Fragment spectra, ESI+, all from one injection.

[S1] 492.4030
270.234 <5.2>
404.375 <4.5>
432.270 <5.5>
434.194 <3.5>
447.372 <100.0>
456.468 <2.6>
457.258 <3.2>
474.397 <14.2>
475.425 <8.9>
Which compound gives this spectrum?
Candidate ion formulas, none certain: C30H54NO4+ (score 0.27, explains 36%). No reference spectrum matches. Retention 76.7 min.

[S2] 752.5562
361.273 <20.8> <C23H37O3+>
363.443 <2.6>
364.223 <42.2> <C17H35NO5P+>
389.225 <14.4>
391.220 <2.8>
392.249 <100.0>
611.546 <9.2>
654.658 <2.6>
692.560 <2.2>
709.564 <6.8>
734.571 <22.6>
735.576 <3.8>
Identity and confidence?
Ion formula probably C43H79NO7P+. Class: Glycerophospholipids. Retention 76.9 min.

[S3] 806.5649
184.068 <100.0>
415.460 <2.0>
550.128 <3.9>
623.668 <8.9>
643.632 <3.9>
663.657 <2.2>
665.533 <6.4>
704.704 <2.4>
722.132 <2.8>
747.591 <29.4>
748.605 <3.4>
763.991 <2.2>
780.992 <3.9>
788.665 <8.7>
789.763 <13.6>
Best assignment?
Ion formula probably C46H81NO8P+. Some main peaks are unassigned, so the spectrum may be mixed. Retention 77.0 min.

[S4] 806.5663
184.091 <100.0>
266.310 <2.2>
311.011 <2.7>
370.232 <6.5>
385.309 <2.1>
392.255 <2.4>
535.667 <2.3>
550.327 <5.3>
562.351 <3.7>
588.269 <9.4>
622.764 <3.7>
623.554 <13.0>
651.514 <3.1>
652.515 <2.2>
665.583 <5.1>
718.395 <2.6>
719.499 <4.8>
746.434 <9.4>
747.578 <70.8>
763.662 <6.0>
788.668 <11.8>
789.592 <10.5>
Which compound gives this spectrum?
Ion formula probably C46H81NO8P+. This scan alone may not settle the call. Retention 78.1 min.

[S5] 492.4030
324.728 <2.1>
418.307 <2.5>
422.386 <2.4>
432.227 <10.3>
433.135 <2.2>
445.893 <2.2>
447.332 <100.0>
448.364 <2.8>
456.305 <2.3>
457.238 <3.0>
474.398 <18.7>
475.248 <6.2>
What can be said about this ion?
Ion formula probably C30H54NO4+. Retention 79.0 min.

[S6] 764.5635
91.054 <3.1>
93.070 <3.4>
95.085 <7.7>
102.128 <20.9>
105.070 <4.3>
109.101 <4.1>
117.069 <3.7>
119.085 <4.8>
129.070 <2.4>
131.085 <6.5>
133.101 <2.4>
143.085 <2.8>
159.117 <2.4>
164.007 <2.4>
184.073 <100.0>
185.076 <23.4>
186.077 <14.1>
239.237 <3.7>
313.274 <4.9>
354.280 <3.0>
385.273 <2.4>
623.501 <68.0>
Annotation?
Fragments with one fitting formula: 131.085 C10H11+, 102.128 C6H16N+, 95.085 C7H11+. No formula scored well. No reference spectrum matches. Retention 79.8 min.

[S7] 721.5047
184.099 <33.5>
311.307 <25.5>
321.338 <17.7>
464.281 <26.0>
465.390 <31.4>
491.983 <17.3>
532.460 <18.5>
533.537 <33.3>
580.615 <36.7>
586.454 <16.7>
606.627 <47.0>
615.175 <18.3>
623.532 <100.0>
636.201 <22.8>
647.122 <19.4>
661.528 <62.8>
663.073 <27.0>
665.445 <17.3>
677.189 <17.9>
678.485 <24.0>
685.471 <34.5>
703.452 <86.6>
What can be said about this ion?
Neutral losses: C4H8 to 665.445, H3PO4 to 623.532. No formula scored well. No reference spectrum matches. Retention 84.9 min.

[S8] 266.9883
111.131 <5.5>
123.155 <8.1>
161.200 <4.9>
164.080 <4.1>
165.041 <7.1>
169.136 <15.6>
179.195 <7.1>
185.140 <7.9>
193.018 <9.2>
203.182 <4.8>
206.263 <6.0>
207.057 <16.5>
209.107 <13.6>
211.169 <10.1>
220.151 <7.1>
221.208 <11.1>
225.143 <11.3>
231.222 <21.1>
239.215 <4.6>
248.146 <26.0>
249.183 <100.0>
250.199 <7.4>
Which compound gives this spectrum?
Likely inorganic or metal-containing ion. This scan alone may not settle the call. Retention 88.9 min.

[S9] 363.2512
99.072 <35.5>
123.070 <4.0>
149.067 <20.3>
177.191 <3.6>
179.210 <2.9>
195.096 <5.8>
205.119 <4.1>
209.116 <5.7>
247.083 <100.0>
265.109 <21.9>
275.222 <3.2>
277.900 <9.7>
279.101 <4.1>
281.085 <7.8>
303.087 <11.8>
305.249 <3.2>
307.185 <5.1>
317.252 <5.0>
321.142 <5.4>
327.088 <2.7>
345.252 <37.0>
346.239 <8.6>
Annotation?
Ion formula probably C22H35O4+. This scan alone may not settle the call. Some main peaks are unassigned, so the spectrum may be mixed. Retention 90.0 min.

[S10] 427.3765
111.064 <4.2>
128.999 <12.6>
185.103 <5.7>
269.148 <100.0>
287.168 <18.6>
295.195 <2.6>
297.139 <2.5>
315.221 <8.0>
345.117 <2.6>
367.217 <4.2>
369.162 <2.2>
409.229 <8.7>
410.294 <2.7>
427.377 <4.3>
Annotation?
Ion formula C26H51O4+; adduct and structure open. This scan alone may not settle the call. Some main peaks are unassigned, so the spectrum may be mixed. Retention 90.1 min.

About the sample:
Source: Mus musculus
MS platform: LTQ Orbitrap Velos
Material: brain cortex
Method: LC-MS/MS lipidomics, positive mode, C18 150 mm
Treatment: wild-type West Nile virus
Strain: C57BL/6J
Time: 6 days
Extract: MPLEx chloroform/methanol, lipid phase
Project: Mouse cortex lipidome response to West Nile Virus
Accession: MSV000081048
